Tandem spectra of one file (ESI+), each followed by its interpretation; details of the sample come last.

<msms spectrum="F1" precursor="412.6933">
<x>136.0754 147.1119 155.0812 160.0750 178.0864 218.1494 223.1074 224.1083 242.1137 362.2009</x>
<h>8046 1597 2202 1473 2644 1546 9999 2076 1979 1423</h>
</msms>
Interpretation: Low-mass fragments fit 155.0812 C7H11N2O2+, 136.0754 C8H10NO+. Often a marker: 136.0754 (tyrosine immonium); isomers are possible. RT = 36 s

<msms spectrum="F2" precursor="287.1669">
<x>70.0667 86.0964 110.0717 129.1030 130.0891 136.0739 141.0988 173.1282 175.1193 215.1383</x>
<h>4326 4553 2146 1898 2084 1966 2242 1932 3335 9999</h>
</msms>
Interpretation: Low-mass fragments fit 86.0964 C5H12N+. Often a marker: 86.0964 (leucine or isoleucine immonium); isomers are possible. RT = 35 s

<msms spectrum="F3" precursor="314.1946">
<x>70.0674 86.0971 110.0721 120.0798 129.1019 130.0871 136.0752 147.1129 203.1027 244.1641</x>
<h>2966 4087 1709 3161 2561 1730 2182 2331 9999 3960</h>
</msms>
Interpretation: Low-mass fragments fit 147.1129 C6H15N2O2+. RT = 46 s

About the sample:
Sample origin: Mus musculus
Instrument: impact
Method: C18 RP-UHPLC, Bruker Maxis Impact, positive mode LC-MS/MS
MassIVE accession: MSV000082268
